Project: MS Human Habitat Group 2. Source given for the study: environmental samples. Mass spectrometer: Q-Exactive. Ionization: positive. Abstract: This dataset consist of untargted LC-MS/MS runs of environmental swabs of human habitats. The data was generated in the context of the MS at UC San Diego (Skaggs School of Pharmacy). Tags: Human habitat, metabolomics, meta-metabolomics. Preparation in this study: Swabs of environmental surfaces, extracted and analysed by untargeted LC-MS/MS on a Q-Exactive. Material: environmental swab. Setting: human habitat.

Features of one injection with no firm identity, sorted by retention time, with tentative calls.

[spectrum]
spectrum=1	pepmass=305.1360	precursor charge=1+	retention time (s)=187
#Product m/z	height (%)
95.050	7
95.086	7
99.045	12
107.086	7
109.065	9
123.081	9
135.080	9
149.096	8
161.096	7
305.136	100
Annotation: C15H22NaO5+; most likely C15H22O5 as [M+Na]+. No structure assigned. A better scan would help confirm this. Confidence 0.86.
Peaks: 305.136 = C15H22NaO5+ precursor; 161.096 = C11H13O+; 109.065 = C7H9O+; 107.086 = C8H11+; 99.045 = C5H7O2+; 95.086 = C7H11+; 95.050 = C6H7O+

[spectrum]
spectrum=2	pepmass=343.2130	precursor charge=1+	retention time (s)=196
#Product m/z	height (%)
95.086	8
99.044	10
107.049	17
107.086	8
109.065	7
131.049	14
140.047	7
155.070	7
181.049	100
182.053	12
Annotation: Tentative composition C18H31O6+. This ion alone may not settle the call. Confidence 0.67.
Peaks: 181.049 = C9H9O4+; 155.070 = C8H11O3+; 131.049 = C9H7O+; 109.065 = C7H9O+; 107.086 = C8H11+; 107.049 = C7H7O+; 99.044 = C5H7O2+; 95.086 = C7H11+

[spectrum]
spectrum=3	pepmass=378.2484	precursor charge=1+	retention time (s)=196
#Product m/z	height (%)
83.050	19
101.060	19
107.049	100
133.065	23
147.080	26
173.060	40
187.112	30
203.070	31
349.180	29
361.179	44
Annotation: C18H36NO7+; most likely C18H32O7 as [M+NH4]+. No structure assigned. A better scan would help confirm this. Confidence 0.87.
Peaks: 203.070 = C12H11O3+; 187.112 = C13H15O+; 173.060 = C11H9O2+; 147.080 = C10H11O+; 133.065 = C9H9O+; 107.049 = C7H7O+; 101.060 = C5H9O2+; 83.050 = C5H7O+

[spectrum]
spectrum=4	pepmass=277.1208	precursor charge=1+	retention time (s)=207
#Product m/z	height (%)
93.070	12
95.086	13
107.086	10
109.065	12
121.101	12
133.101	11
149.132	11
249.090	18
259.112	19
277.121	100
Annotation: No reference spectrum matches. Formula candidates: C19H17O2+ (100% of fragment height). If C19H17O2+: fragment formulas: 259.112 C19H15O+, 249.090 C17H13O2+, 109.065 C7H9O+, 107.086 C8H11+, 95.086 C7H11+, 93.070 C7H9+. Neutral losses: H2O to 259.112, C2H4 to 249.090.

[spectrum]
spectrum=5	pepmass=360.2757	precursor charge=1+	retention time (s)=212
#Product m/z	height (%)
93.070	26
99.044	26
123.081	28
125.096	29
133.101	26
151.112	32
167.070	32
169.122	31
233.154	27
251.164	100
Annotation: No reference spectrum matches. Formula candidates: C19H38NO5+ (81% of fragment height). By mass alone: 151.112 C10H15O+, 99.044 C5H7O2+, 93.070 C7H9+.

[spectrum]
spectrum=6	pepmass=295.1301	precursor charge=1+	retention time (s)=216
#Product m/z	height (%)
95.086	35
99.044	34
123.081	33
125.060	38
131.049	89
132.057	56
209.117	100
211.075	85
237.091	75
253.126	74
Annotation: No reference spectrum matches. Formula: undetermined. By mass alone: 125.060 C7H9O2+, 99.044 C5H7O2+, 95.086 C7H11+.

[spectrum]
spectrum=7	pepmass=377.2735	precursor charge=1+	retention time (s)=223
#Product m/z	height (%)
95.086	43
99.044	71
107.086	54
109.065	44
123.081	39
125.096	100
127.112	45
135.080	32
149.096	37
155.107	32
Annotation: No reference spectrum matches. Formula candidates: C20H41O4S+ (100% of fragment height). If right, neutral C20H40O4S, [M+H]+. If C20H41O4S+: assigned ions: 155.107 C9H15O2+, 127.112 C8H15O+, 109.065 C7H9O+, 107.086 C8H11+, 99.044 C5H7O2+, 95.086 C7H11+.

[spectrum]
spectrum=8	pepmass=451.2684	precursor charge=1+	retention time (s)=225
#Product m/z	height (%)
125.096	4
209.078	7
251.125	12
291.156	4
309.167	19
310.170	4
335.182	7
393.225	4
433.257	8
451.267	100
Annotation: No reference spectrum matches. Formula candidates: C23H40NaO7+ (88% of fragment height).

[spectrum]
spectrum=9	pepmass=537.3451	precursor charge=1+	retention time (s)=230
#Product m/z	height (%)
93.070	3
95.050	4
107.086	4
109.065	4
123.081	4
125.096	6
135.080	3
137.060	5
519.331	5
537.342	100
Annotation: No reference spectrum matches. Formula: undetermined. By mass alone: 109.065 C7H9O+, 107.086 C8H11+, 95.050 C6H7O+, 93.070 C7H9+.

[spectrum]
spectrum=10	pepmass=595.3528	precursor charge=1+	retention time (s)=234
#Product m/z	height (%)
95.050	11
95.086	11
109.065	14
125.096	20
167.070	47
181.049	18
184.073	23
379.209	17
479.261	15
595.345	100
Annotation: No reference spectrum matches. Formula candidates: C38H47N2O4+ (94% of fragment height). By mass alone: 109.065 C7H9O+, 95.086 C7H11+, 95.050 C6H7O+.

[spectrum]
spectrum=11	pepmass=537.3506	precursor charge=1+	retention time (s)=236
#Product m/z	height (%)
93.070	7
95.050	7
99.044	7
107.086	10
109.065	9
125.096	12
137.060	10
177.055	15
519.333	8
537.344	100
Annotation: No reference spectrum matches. Formula: undetermined. By mass alone: 109.065 C7H9O+, 107.086 C8H11+, 99.044 C5H7O2+, 95.050 C6H7O+, 93.070 C7H9+.

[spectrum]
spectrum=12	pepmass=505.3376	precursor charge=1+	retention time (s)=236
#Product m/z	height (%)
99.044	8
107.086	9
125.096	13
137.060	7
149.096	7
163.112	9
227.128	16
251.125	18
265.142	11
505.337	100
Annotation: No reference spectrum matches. Formula: undetermined. By mass alone: 107.086 C8H11+, 99.044 C5H7O2+.

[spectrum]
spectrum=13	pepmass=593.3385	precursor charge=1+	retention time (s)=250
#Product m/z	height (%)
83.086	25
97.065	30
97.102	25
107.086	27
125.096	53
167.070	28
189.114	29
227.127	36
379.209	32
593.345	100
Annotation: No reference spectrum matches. Formula: undetermined. By mass alone: 107.086 C8H11+, 97.102 C7H13+, 97.065 C6H9O+, 83.086 C6H11+.

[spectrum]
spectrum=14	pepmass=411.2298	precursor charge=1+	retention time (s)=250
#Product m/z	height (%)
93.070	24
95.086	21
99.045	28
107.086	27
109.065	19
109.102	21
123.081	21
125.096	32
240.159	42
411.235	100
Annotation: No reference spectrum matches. Formula candidates: C21H35N2O4S+ (100% of fragment height). By mass alone: 109.102 C8H13+, 109.065 C7H9O+, 107.086 C8H11+, 99.045 C5H7O2+, 95.086 C7H11+, 93.070 C7H9+.

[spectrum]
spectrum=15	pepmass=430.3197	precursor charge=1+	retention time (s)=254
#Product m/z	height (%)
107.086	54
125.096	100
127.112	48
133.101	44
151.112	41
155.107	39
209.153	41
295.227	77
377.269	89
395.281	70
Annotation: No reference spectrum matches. Formula: undetermined. By mass alone: 151.112 C10H15O+, 127.112 C8H15O+, 107.086 C8H11+.

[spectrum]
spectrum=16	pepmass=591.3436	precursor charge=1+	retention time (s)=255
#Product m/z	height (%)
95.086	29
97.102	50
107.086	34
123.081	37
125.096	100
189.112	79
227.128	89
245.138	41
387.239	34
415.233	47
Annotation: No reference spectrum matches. Formula: undetermined. By mass alone: 107.086 C8H11+, 97.102 C7H13+, 95.086 C7H11+.

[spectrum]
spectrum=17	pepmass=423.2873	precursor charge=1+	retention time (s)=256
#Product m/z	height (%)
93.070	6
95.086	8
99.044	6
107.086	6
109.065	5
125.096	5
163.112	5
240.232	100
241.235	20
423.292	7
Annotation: Tentative composition C20H43N2O5S+. This ion alone may not settle the call. Confidence 0.57.
Peaks: 423.292 = C20H43N2O5S+ precursor; 240.232 = C15H30NO+; 163.112 = C11H15O+; 109.065 = C7H9O+; 107.086 = C8H11+; 99.044 = C5H7O2+; 95.086 = C7H11+; 93.070 = C7H9+

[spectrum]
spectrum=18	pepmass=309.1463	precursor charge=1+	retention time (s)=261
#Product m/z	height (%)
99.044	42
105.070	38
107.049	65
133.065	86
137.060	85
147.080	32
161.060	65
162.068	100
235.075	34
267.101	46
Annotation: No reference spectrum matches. Formula: undetermined. By mass alone: 107.049 C7H7O+, 105.070 C8H9+, 99.044 C5H7O2+.

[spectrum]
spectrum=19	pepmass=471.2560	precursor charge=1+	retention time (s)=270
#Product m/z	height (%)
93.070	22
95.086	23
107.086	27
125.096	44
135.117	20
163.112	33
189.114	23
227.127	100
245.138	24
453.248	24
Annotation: C24H39O9+; most likely C24H38O9 as [M+H]+. No structure assigned. Confidence 0.81.
Peaks: 453.248 = C24H37O8+; 245.138 = C12H21O5+; 227.127 = C12H19O4+; 163.112 = C11H15O+; 135.117 = C10H15+; 107.086 = C8H11+; 95.086 = C7H11+; 93.070 = C7H9+

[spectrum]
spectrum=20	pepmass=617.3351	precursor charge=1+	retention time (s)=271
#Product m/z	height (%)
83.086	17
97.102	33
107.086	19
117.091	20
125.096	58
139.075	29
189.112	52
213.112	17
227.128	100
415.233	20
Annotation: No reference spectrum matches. Formula candidates: C31H53O10S+ (96% of fragment height). By mass alone: 117.091 C6H13O2+, 107.086 C8H11+, 97.102 C7H13+, 83.086 C6H11+.

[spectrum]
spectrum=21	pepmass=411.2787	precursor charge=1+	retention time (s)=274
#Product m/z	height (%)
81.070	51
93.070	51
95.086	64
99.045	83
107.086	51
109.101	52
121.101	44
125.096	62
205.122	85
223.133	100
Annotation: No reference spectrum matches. Formula: undetermined. By mass alone: 109.101 C8H13+, 107.086 C8H11+, 99.045 C5H7O2+, 95.086 C7H11+, 93.070 C7H9+, 81.070 C6H9+.

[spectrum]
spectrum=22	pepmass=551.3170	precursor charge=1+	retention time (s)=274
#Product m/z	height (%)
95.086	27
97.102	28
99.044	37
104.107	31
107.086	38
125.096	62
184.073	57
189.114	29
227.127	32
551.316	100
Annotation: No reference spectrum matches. Formula: undetermined. By mass alone: 107.086 C8H11+, 104.107 C5H14NO+, 99.044 C5H7O2+, 97.102 C7H13+, 95.086 C7H11+.

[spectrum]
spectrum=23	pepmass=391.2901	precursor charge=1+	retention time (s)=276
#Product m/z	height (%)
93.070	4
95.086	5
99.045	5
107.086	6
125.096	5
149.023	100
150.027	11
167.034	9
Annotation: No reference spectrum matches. Formula: undetermined. By mass alone: 107.086 C8H11+, 99.045 C5H7O2+.

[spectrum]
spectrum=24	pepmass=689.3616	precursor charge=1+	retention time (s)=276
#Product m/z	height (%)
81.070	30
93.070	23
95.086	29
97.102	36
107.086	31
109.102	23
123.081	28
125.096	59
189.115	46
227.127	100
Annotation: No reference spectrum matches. Formula: undetermined. By mass alone: 109.102 C8H13+, 107.086 C8H11+, 97.102 C7H13+, 95.086 C7H11+, 93.070 C7H9+, 81.070 C6H9+.

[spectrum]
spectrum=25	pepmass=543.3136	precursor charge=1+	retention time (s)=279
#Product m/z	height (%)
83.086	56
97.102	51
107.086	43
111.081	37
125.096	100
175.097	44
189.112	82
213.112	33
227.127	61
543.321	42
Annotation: Tentative composition C28H47O10+. Confidence 0.88.
Peaks: 543.321 = C28H47O10+ precursor; 227.127 = C12H19O4+; 213.112 = C11H17O4+; 189.112 = C9H17O4+; 175.097 = C8H15O4+; 111.081 = C7H11O+; 107.086 = C8H11+; 97.102 = C7H13+; 83.086 = C6H11+

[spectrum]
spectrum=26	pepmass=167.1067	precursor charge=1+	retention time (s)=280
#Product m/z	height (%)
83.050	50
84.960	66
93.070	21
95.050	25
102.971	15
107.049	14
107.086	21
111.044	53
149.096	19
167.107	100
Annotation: C10H15O2+; most likely C10H14O2 as [M+H]+. No structure assigned. Confidence 0.86.
Peaks: 167.107 = C10H15O2+ precursor; 111.044 = C6H7O2+; 107.086 = C8H11+; 107.049 = C7H7O+; 95.050 = C6H7O+; 93.070 = C7H9+; 83.050 = C5H7O+

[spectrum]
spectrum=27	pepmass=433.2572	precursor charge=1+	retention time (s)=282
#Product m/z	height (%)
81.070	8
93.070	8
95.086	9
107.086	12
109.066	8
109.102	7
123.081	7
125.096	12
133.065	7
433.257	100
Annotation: Tentative composition C25H37O6+. A better scan would help confirm this. Confidence 0.59.
Peaks: 433.257 = C25H37O6+ precursor; 133.065 = C9H9O+; 109.102 = C8H13+; 107.086 = C8H11+; 95.086 = C7H11+; 93.070 = C7H9+; 81.070 = C6H9+

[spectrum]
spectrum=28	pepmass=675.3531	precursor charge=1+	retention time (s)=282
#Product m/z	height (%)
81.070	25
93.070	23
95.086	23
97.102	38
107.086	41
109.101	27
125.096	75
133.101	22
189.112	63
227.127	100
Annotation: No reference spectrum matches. Formula candidates: C40H51O9+ (96% of fragment height). By mass alone: 109.101 C8H13+, 107.086 C8H11+, 97.102 C7H13+, 95.086 C7H11+, 93.070 C7H9+, 81.070 C6H9+.

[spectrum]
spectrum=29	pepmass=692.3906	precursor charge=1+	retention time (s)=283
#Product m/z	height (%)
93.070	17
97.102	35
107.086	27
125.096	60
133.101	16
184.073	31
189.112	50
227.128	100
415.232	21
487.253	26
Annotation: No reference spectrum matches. Formula: undetermined. By mass alone: 107.086 C8H11+, 97.102 C7H13+, 93.070 C7H9+.

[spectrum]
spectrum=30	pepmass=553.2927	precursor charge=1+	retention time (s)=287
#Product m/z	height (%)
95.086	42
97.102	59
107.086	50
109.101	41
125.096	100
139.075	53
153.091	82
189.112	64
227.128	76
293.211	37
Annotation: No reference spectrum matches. Formula candidates: C36H41O5+ (92% of fragment height). By mass alone: 109.101 C8H13+, 107.086 C8H11+, 97.102 C7H13+, 95.086 C7H11+.

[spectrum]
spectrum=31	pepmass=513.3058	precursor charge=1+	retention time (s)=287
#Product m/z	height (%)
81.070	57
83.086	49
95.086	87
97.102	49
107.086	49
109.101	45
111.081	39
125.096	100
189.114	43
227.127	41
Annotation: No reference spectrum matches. Formula: undetermined. By mass alone: 111.081 C7H11O+, 109.101 C8H13+, 107.086 C8H11+, 97.102 C7H13+, 95.086 C7H11+, 83.086 C6H11+, 81.070 C6H9+.

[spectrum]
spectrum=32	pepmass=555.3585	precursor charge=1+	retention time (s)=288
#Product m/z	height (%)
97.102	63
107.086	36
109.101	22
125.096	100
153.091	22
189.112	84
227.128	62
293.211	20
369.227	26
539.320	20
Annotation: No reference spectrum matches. Formula: undetermined. By mass alone: 109.101 C8H13+, 107.086 C8H11+, 97.102 C7H13+.

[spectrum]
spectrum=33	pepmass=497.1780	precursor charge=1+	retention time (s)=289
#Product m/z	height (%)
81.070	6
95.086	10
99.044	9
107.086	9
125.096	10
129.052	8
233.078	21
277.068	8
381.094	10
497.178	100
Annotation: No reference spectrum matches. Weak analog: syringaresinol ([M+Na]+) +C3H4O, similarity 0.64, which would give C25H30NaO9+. Formula candidates: C25H30NaO9+ (100% of fragment height); C22H34KO10+ (95% of fragment height). By mass alone: 107.086 C8H11+, 99.044 C5H7O2+, 95.086 C7H11+, 81.070 C6H9+.

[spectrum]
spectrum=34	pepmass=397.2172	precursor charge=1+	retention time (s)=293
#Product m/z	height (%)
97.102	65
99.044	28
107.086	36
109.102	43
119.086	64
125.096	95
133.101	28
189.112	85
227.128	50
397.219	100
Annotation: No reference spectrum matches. Formula candidates: C16H33N2O9+ (94% of fragment height). By mass alone: 119.086 C9H11+, 109.102 C8H13+, 107.086 C8H11+, 99.044 C5H7O2+, 97.102 C7H13+.
